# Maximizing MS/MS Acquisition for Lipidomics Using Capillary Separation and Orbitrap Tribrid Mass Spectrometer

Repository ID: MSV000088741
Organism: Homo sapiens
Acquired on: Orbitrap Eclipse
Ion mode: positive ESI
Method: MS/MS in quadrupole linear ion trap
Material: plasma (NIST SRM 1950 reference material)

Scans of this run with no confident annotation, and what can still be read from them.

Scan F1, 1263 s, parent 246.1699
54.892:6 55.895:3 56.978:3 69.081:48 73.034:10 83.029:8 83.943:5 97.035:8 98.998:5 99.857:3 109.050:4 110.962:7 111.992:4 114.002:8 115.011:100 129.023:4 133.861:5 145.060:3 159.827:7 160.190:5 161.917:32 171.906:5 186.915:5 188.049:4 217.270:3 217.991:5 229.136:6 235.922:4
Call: Best ion formula, uncertain: C12H24NO4+. Much of the strong signal is not assigned to this ion.

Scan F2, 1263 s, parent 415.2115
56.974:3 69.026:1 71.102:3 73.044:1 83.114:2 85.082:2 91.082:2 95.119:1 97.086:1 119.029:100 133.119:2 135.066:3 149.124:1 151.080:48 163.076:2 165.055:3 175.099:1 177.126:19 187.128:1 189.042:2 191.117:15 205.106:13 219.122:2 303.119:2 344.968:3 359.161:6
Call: Best ion formula, uncertain: C24H31O6+. Much of the strong signal is not assigned to this ion.

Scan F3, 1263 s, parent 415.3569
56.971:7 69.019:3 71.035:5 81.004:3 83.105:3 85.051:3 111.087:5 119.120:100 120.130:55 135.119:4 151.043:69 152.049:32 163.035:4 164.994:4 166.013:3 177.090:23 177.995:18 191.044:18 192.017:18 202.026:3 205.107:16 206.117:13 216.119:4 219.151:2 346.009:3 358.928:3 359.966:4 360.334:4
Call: Composition C28H47O2+; not identified further. A better scan would help confirm this. Much of the strong signal is not assigned to this ion.

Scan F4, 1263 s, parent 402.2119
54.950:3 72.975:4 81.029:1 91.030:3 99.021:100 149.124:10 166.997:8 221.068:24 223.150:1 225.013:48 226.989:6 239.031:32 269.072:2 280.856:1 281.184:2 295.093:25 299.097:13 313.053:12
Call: Likely siloxane background ion. A better scan would help confirm this.

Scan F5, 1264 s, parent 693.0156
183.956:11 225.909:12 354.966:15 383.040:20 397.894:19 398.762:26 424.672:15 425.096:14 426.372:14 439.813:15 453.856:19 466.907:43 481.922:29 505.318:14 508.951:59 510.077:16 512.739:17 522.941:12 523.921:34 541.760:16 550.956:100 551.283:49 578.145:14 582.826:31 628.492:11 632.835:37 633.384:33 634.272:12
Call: Likely inorganic or metal-containing ion.

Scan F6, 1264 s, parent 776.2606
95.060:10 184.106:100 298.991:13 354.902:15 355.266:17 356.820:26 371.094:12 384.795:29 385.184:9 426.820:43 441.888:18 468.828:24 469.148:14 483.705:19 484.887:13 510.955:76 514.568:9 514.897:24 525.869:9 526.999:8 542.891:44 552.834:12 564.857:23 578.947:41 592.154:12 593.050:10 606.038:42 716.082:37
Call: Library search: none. No formula scored well.

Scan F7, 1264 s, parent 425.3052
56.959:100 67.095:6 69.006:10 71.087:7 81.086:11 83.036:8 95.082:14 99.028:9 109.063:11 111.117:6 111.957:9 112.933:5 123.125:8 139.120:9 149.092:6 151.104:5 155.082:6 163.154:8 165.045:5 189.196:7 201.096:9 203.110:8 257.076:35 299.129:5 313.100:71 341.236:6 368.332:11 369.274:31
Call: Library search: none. No formula scored well.

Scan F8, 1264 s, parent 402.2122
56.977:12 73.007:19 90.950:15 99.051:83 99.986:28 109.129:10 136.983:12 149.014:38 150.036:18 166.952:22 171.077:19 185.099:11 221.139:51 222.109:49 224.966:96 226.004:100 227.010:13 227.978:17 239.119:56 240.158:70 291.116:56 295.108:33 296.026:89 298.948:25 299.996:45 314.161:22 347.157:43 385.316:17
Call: Likely siloxane background ion. A better scan would help confirm this.

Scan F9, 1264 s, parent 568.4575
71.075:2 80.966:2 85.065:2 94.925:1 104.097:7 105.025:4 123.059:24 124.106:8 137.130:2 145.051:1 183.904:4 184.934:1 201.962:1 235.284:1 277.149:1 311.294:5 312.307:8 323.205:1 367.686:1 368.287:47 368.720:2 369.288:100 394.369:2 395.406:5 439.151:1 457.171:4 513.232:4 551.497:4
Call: Best ion formula, uncertain: C33H62NO6+.

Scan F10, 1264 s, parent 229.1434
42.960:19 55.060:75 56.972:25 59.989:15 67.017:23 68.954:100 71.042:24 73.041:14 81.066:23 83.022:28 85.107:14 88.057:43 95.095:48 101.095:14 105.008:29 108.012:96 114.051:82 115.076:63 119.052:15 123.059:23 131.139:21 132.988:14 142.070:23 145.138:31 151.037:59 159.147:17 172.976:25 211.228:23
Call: The ion at 115.076 would be the monomer if this is a proton-bound dimer. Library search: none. No formula scored well.

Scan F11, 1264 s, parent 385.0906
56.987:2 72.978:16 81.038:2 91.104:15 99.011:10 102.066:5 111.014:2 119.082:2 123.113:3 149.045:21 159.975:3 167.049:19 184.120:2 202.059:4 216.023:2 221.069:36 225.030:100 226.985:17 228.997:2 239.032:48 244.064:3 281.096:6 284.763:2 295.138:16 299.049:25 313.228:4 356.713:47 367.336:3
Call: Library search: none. No formula scored well. Mass differences fit C6H10O4 to 239.032.

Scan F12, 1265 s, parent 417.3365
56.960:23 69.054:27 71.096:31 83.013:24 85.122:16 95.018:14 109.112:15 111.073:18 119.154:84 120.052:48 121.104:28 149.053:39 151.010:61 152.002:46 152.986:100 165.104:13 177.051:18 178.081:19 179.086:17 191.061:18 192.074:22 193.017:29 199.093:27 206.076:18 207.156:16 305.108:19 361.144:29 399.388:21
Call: Best ion formula, uncertain: C27H45O3+. Much of the strong signal is not assigned to this ion.

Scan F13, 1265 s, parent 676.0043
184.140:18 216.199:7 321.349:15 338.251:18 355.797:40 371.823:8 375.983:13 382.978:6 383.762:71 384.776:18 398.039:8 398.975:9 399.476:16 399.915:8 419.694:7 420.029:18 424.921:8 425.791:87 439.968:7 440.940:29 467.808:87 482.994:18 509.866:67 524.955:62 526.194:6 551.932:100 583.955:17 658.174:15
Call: Likely inorganic or metal-containing ion.

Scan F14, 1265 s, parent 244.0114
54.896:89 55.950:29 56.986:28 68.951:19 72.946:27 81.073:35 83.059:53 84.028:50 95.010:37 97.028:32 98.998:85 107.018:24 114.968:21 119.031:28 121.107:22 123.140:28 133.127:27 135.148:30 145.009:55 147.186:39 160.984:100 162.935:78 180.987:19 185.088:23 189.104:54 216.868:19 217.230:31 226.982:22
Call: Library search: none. No formula scored well. Mass differences fit C5H7NO3 to 114.968.

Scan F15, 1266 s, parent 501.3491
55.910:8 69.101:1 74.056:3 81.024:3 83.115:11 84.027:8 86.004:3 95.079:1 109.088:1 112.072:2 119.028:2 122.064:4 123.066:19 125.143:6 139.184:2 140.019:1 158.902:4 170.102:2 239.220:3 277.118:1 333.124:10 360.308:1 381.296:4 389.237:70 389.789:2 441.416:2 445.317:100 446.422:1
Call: Composition C31H50O3P+; not identified further. A better scan would help confirm this. Much of the strong signal is not assigned to this ion.

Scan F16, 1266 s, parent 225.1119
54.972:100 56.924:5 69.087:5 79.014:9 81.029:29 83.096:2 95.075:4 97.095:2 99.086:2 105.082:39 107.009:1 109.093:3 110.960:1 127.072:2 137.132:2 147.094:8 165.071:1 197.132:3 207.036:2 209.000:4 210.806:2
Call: Composition C12H17O4+; not identified further. A better scan would help confirm this.

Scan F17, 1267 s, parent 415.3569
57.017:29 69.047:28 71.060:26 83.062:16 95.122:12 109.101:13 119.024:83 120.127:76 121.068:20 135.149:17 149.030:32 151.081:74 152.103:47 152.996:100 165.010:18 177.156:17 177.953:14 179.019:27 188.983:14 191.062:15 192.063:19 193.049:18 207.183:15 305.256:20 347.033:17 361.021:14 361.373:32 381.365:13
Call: Composition C28H47O2+; not identified further. A better scan would help confirm this. Much of the strong signal is not assigned to this ion.

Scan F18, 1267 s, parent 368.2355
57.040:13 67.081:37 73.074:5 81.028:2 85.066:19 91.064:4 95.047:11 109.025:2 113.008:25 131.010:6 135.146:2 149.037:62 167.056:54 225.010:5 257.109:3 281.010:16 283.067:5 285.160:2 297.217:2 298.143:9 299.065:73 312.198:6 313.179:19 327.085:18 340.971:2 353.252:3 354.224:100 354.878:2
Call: Likely siloxane background ion. A better scan would help confirm this.

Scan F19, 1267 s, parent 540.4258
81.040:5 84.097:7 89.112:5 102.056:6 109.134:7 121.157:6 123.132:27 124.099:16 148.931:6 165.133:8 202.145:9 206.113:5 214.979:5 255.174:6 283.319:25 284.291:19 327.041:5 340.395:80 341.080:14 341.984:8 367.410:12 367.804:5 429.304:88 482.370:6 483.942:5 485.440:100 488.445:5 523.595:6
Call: Best ion formula, uncertain: C31H58NO6+. A better scan would help confirm this. Much of the strong signal is not assigned to this ion.
